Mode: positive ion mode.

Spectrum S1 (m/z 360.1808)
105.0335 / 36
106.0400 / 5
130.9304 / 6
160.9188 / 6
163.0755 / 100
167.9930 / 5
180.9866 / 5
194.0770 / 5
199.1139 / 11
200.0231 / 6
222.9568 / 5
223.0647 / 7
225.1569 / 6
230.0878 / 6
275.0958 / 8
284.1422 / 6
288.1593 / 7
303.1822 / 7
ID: The ion is C20H26NO5+. This scan alone may not settle the call. (p = 0.92). Retention 1.6 min.
Assigned peaks: m/z 105.0335 C7H5O+; m/z 163.0755 C10H11O2+ loss of C10H15NO3

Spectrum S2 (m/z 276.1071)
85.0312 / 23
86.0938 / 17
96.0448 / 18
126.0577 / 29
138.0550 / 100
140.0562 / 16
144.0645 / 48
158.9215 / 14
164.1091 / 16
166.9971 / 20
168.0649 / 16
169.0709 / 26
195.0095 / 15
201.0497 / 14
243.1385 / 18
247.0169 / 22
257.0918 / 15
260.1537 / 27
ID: Tentatively N-Acetylmuramic Acid, CC(=O)NC1C(O)OC(CO)C(O)C1OC(C)C(=O)O (C11H19NO8, [M+H-H2O]+). Some main peaks are unassigned, so the spectrum may be mixed. Retention 1.5 min.

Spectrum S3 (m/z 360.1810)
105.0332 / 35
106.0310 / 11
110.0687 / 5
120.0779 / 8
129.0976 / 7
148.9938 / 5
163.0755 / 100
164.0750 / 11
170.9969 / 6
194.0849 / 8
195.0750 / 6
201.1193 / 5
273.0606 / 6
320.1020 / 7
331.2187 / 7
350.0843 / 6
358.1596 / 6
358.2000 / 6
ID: The ion is C20H26NO5+. This scan alone may not settle the call. (p = 0.95). Retention 1.6 min.
Assigned peaks: m/z 105.0332 C7H5O+; m/z 163.0755 C10H11O2+ loss of C10H15NO3

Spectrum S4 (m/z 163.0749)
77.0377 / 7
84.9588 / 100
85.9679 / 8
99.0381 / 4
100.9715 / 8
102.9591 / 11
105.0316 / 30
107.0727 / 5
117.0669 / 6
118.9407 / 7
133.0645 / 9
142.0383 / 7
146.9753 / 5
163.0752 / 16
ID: The ion is C10H11O2+. Some main peaks are unassigned, so the spectrum may be mixed. Retention 1.6 min.

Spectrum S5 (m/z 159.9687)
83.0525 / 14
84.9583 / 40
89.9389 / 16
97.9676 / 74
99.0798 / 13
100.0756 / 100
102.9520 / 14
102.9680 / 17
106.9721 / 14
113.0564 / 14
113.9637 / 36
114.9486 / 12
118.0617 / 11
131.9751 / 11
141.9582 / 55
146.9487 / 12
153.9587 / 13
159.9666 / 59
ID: Reads as inorganic or metal-containing ion. (p = 0.65). Retention 1.8 min.

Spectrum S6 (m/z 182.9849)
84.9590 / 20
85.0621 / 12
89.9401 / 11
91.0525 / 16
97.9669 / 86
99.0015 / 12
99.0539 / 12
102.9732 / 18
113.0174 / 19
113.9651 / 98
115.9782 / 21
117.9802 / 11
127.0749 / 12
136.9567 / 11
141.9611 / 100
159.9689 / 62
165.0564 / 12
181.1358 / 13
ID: Reads as inorganic or metal-containing ion. (p = 0.80). Retention 1.6 min.

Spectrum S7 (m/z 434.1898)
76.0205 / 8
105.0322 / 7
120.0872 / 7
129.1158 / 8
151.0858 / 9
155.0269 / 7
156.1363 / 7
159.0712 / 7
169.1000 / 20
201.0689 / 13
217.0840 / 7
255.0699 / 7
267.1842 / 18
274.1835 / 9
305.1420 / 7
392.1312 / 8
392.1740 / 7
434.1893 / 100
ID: Low-mass fragments fit 169.1000 C13H13+, 151.0858 C8H11N2O+. Formula: undetermined. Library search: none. Retention 1.7 min.

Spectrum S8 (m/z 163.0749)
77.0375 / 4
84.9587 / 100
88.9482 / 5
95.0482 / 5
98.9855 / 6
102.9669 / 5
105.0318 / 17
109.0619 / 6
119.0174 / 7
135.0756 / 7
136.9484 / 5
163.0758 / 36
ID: The ion is C10H11O2+. Some main peaks are unassigned, so the spectrum may be mixed. Retention 1.5 min.

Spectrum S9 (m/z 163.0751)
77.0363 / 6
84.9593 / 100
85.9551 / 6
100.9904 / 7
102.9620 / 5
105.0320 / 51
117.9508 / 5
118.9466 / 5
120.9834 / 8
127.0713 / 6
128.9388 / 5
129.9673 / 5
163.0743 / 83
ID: Ion formula probably C10H11O2+. This scan alone may not settle the call. Retention 1.6 min.

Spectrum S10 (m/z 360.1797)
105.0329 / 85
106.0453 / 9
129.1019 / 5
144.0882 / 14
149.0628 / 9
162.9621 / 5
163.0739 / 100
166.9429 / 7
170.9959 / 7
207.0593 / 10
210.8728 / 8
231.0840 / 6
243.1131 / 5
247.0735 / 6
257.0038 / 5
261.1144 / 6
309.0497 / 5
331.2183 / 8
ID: The ion is C20H26NO5+. This scan alone may not settle the call. (p = 0.95). Retention 1.5 min.
Assigned peaks: m/z 105.0329 C7H5O+; m/z 163.0739 C10H11O2+ loss of C10H15NO3; m/z 247.0735 C17H11O2+ loss of C3H15NO3

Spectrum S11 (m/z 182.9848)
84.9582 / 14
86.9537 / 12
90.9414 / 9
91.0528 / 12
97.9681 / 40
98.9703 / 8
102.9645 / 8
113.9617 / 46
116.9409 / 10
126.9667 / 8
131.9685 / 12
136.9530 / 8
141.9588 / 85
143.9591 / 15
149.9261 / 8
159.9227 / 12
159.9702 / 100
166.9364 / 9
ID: Reads as inorganic or metal-containing ion. (p = 0.80). Retention 1.6 min.

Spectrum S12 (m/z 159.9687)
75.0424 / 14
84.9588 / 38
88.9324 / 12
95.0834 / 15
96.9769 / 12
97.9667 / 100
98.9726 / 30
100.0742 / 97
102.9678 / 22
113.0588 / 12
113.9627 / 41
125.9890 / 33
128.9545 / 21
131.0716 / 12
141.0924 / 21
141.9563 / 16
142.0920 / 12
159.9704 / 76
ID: Reads as inorganic or metal-containing ion. This scan alone may not settle the call. (p = 0.66). Retention 1.8 min.

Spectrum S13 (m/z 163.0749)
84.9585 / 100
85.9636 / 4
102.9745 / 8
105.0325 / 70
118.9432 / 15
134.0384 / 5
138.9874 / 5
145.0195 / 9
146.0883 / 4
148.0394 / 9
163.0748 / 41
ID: The ion is C10H11O2+. Retention 1.5 min.

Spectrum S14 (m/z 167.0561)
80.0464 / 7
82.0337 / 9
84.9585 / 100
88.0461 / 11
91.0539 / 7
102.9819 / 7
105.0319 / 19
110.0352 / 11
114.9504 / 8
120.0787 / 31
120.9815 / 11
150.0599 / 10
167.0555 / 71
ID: Ion formula probably C6H7N4O2+. The call may need more than this one scan. Some main peaks are unassigned, so the spectrum may be mixed. Retention 1.6 min.

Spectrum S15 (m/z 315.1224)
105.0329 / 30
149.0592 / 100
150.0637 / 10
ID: [M+H]+ of C18H18O5, probably Diethylene glycol dibenzoate, O=C(OCCOCCOC(=O)c1ccccc1)c1ccccc1. (p = 0.84). Retention 1.7 min.
Ranked candidates for C18H18O5 [M+H]+: Diethylene glycol dibenzoate, O=C(OCCOCCOC(=O)c1ccccc1)c1ccccc1: 0.84; something else: 0.16
Assigned peaks: m/z 105.0329 C7H5O+ benzoyl; m/z 149.0592 C9H9O2+ (*CCOC(=O)c1ccccc1)

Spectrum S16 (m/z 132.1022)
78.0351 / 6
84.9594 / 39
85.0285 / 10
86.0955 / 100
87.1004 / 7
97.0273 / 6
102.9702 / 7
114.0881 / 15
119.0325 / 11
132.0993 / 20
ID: Likely formula C6H13NO2 ([M+H]+, ion C6H14NO2+). This scan alone may not settle the call. (p = 0.86). Retention 1.7 min.
Ranked candidates for C6H13NO2 [M+H]+: Leucine, CC(C)CC(N)C(=O)O: 0.25; Isoleucine, CCC(C)C(N)C(=O)O: 0.03; something else: 0.72
Assigned peaks: m/z 86.0955 C5H12N+ loss of CH2O2

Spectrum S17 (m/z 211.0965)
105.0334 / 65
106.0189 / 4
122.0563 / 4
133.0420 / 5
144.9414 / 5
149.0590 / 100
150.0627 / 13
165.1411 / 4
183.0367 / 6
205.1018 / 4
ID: [M+H]+ of C11H14O4, probably 2-(2-Hydroxyethoxy)ethyl benzoate, O=C(OCCOCCO)c1ccccc1. This scan alone may not settle the call. (p = 0.77). Retention 1.8 min.
Ranked candidates for C11H14O4 [M+H]+: 2-(2-Hydroxyethoxy)ethyl benzoate, O=C(OCCOCCO)c1ccccc1: 0.77; something else: 0.23
Assigned peaks: m/z 105.0334 C7H5O+ benzoyl; m/z 149.0590 C9H9O2+ (*CCOC(=O)c1ccccc1)

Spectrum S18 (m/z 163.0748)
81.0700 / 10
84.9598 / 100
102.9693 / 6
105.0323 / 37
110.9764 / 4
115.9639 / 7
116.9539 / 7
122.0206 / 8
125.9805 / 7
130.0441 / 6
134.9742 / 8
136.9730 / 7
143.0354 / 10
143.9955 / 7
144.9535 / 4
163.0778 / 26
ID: The ion is C10H11O2+. Retention 1.6 min.

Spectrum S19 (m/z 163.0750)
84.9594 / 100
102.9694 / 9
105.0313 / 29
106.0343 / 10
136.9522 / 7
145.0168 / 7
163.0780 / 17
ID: Ion formula probably C10H11O2+. This scan alone may not settle the call. Some main peaks are unassigned, so the spectrum may be mixed. Retention 1.6 min.

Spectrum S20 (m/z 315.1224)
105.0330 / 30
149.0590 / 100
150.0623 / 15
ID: [M+H]+ of C18H18O5, probably Diethylene glycol dibenzoate, O=C(OCCOCCOC(=O)c1ccccc1)c1ccccc1. (p = 0.84). Retention 1.7 min.
Ranked candidates for C18H18O5 [M+H]+: Diethylene glycol dibenzoate, O=C(OCCOCCOC(=O)c1ccccc1)c1ccccc1: 0.84; something else: 0.16
Assigned peaks: m/z 105.0330 C7H5O+ benzoyl; m/z 149.0590 C9H9O2+ (*CCOC(=O)c1ccccc1)

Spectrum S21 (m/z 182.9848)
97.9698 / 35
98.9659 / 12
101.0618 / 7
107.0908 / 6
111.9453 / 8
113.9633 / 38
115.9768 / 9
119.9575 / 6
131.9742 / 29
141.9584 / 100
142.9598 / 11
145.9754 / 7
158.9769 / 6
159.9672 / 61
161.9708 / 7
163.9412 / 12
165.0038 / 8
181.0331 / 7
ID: Reads as inorganic or metal-containing ion. (p = 0.80). Retention 1.6 min.

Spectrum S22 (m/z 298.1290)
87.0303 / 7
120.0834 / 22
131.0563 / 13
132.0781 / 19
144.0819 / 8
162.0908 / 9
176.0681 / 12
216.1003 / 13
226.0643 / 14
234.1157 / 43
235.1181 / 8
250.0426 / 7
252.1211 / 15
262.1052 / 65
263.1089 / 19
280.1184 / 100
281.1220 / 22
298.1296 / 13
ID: The ion is C14H20NO6+. This scan alone may not settle the call. Retention 1.5 min.

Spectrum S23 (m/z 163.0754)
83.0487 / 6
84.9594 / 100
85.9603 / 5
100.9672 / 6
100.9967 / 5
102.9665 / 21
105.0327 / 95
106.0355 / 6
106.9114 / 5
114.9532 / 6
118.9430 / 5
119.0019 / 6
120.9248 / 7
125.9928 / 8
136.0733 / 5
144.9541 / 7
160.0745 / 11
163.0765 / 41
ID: The ion is C10H11O2+. Retention 1.5 min.

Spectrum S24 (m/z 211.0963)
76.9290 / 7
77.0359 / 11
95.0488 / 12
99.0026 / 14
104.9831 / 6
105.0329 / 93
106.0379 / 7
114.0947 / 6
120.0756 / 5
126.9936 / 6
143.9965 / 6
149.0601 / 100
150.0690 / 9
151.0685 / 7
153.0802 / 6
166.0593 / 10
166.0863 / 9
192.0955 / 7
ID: The ion is C11H15O4+. This scan alone may not settle the call. Retention 1.7 min.

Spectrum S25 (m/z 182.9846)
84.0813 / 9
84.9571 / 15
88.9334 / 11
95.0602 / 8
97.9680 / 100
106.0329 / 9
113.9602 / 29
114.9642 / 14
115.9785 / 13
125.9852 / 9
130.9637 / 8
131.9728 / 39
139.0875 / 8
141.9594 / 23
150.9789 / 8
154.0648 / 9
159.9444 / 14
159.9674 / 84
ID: Reads as inorganic or metal-containing ion. (p = 0.65). Retention 1.5 min.

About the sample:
Source: Homo sapiens
Instrument: maXis
Preparation in this study: Stool extracted with ethanol/methanol, diluted 2x, injected in 50% MeOH. Bruker maXis Impact, C18 reversed-phase UHPLC, positive-mode LC-MS/MS.
Treatment: antibiotic use within <1 month
Clinical group: vaginal birth
Material: stool
Extract: 90% EtOH
Study: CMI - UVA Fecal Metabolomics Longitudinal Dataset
